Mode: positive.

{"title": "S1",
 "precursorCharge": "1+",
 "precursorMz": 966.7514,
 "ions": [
  {"mz": 293.327, "intensity": 3},
  {"mz": 311.357, "intensity": 3},
  {"mz": 337.366, "intensity": 22},
  {"mz": 621.541, "intensity": 100, "annotation": "C46H69+"},
  {"mz": 622.422, "intensity": 21, "annotation": "C39H58O6+•"},
  {"mz": 623.430, "intensity": 4, "annotation": "C39H59O6+"},
  {"mz": 645.629, "intensity": 7},
  {"mz": 647.542, "intensity": 99},
  {"mz": 648.418, "intensity": 23},
  {"mz": 649.455, "intensity": 4},
  {"mz": 669.498, "intensity": 12, "annotation": "C41H67NO6+•"},
  {"mz": 931.729, "intensity": 3},
  {"mz": 949.802, "intensity": 42},
  {"mz": 950.721, "intensity": 12, "annotation": "C62H96NO6+ (loss of CH4)"}
]}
Best ion formula, uncertain: C63H100NO6+. Observed at 25.7 min.

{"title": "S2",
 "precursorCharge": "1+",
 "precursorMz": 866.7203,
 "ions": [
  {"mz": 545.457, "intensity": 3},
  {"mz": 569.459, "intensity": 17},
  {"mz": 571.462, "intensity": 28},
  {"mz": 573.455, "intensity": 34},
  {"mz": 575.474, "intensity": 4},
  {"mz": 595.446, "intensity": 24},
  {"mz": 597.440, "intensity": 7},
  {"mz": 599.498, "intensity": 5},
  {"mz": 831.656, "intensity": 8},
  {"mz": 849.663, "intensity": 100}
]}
Best ion formula, uncertain: C55H96NO6+. Some main peaks are unassigned, so the spectrum may be mixed. Observed at 25.8 min.

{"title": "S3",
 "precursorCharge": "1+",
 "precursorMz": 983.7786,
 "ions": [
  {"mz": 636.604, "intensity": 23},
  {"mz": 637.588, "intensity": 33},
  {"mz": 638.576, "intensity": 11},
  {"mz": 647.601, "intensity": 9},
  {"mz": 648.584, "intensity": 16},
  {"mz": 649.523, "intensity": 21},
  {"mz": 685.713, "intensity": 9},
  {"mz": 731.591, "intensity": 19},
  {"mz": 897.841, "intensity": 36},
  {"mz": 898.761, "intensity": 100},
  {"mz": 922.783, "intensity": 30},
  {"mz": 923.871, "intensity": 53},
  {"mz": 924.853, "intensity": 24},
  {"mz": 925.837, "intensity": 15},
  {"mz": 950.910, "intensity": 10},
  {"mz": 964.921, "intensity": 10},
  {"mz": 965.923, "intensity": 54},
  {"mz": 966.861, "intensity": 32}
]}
Best ion formula, uncertain: C63H103N2O6+. Another ion of the same compound would help confirm this. Observed at 26.0 min.

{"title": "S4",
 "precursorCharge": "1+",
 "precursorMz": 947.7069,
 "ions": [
  {"mz": 619.521, "intensity": 19},
  {"mz": 623.613, "intensity": 4},
  {"mz": 643.640, "intensity": 32, "annotation": "C44H83O2+"},
  {"mz": 644.765, "intensity": 6},
  {"mz": 645.558, "intensity": 100},
  {"mz": 646.448, "intensity": 11},
  {"mz": 665.542, "intensity": 16},
  {"mz": 667.551, "intensity": 17},
  {"mz": 669.540, "intensity": 14, "annotation": "C41H74NaO5+"},
  {"mz": 671.569, "intensity": 4}
]}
Likely formula C61H96O6 ([M+Na]+, ion C61H96NaO6+). A better scan would help confirm this. Observed at 26.0 min.

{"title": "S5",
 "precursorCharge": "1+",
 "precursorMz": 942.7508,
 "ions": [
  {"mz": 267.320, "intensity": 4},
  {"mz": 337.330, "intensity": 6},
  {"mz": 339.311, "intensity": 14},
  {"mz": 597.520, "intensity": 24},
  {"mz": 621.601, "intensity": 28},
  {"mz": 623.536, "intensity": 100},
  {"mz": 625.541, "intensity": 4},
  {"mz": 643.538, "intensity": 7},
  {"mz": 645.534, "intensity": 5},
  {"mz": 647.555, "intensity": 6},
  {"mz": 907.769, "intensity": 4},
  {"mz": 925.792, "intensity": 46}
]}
Best ion formula, uncertain: C61H100NO6+. Observed at 26.0 min.

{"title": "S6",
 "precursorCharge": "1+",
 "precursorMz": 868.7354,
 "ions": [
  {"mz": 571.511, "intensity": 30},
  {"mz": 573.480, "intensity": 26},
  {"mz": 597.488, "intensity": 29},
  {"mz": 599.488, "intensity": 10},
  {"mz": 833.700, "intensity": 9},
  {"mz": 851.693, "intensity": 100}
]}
Composition C55H98NO6+; not identified further. A better scan would help confirm this. Observed at 26.2 min.

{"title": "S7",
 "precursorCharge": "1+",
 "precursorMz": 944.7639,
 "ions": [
  {"mz": 311.330, "intensity": 3},
  {"mz": 337.383, "intensity": 5, "annotation": "C24H49+"},
  {"mz": 597.722, "intensity": 6},
  {"mz": 599.524, "intensity": 100, "annotation": "C36H71O6+"},
  {"mz": 600.424, "intensity": 15, "annotation": "C36H58NO6+"},
  {"mz": 601.455, "intensity": 4},
  {"mz": 621.548, "intensity": 3},
  {"mz": 623.573, "intensity": 10, "annotation": "C43H75O2+"},
  {"mz": 624.564, "intensity": 6},
  {"mz": 625.521, "intensity": 17},
  {"mz": 647.536, "intensity": 26},
  {"mz": 648.522, "intensity": 5, "annotation": "C39H70NO6+"},
  {"mz": 649.535, "intensity": 3},
  {"mz": 909.758, "intensity": 4},
  {"mz": 927.810, "intensity": 48},
  {"mz": 928.735, "intensity": 10, "annotation": "C60H98NO6+ (loss of CH4)"}
]}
Likely formula C61H98O6 ([M+NH4]+, ion C61H102NO6+). A better scan would help confirm this. Observed at 26.3 min.

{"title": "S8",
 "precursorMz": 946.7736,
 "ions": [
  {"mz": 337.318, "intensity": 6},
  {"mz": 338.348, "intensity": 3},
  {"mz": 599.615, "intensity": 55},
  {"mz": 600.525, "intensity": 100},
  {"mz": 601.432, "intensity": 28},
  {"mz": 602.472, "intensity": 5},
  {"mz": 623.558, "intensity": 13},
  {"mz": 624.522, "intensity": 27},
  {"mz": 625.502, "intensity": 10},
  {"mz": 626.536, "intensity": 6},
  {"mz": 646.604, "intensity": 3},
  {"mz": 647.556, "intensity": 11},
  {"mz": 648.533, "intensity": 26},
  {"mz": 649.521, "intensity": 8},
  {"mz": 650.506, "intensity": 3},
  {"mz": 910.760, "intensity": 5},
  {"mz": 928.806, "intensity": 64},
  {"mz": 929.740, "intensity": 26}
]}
Best ion formula, uncertain: C61H102NO6+. What was isolated is the M+2 isotope of that ion. Observed at 26.3 min.

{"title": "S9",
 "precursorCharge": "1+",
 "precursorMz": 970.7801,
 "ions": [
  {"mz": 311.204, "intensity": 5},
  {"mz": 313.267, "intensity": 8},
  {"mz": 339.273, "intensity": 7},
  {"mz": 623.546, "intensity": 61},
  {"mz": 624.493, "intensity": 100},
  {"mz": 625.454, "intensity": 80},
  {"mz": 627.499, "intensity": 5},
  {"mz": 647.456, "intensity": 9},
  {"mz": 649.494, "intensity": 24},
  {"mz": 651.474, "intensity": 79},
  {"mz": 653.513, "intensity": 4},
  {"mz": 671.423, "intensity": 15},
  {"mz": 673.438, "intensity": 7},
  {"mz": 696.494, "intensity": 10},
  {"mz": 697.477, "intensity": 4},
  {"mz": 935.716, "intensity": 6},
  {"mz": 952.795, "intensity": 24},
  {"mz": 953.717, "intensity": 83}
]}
Composition C63H104NO6+; not identified further. A better scan would help confirm this. Observed at 26.4 min.

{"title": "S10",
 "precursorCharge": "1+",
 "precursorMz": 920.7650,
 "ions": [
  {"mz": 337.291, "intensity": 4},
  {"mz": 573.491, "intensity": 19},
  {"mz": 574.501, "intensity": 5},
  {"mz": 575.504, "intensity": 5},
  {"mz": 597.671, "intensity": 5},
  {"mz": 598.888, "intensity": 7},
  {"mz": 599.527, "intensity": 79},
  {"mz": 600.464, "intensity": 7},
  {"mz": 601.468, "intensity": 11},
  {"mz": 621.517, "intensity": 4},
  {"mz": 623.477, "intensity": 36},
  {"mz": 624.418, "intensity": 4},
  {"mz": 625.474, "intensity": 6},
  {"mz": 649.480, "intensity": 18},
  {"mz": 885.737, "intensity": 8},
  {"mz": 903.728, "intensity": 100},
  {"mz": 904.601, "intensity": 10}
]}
Best ion formula, uncertain: C59H102NO6+. Observed at 26.5 min.

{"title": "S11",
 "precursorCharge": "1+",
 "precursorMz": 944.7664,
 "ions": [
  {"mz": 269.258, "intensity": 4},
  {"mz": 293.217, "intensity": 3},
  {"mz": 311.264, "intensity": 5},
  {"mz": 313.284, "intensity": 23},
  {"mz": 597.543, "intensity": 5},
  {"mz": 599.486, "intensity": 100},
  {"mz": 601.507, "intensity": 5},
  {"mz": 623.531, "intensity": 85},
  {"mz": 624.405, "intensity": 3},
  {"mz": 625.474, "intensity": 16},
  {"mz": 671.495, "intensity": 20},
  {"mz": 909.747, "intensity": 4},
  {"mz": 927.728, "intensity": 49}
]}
Best ion formula, uncertain: C61H102NO6+. Observed at 26.6 min.

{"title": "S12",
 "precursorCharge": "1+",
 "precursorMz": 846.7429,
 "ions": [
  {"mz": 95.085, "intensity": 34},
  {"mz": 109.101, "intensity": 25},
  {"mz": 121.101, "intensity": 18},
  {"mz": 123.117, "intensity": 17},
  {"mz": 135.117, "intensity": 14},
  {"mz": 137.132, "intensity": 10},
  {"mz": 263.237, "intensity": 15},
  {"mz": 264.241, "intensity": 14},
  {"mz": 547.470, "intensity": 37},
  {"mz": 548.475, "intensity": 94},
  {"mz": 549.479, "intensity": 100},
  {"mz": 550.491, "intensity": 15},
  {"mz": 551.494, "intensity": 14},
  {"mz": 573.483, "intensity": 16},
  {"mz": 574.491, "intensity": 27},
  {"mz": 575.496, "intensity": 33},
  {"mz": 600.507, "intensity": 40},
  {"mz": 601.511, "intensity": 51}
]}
Composition C53H98NO6+; not identified further. What was isolated is the M+2 isotope of that ion. Observed at 26.6 min.

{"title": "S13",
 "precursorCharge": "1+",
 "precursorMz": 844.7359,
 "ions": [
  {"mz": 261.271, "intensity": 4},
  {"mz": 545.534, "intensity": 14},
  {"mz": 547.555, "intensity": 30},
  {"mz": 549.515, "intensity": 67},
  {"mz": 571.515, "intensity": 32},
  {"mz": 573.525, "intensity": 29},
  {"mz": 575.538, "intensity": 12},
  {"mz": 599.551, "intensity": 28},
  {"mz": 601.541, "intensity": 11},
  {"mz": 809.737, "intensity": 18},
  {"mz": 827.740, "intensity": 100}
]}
Best ion formula, uncertain: C53H98NO6+. Observed at 26.7 min.

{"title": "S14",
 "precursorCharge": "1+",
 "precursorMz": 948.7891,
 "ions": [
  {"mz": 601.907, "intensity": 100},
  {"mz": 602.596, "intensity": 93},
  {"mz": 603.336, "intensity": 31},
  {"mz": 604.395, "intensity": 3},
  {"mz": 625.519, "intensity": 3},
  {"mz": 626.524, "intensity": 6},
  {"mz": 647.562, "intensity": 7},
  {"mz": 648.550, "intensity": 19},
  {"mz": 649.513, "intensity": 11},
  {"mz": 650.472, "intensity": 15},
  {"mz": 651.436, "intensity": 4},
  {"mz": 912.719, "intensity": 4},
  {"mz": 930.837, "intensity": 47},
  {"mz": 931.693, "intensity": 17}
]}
Best ion formula, uncertain: C61H104NO6+. What was isolated is the M+2 isotope of that ion. Observed at 26.8 min.

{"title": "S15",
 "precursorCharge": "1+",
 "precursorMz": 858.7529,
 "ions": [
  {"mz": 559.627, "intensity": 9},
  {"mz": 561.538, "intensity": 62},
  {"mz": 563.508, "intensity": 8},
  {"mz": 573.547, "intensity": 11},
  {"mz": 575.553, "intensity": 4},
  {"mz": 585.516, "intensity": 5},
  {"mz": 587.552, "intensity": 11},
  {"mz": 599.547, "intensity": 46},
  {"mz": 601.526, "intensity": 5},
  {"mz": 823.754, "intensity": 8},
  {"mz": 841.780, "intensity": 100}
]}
Best ion formula, uncertain: C54H100NO6+. Observed at 26.9 min.

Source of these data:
Organism: Homo sapiens
Sample metadata: material: plasma; extract: modified Folch chloroform/methanol; method: LC-MS positive mode, Orbitrap Velos, CSH column
Data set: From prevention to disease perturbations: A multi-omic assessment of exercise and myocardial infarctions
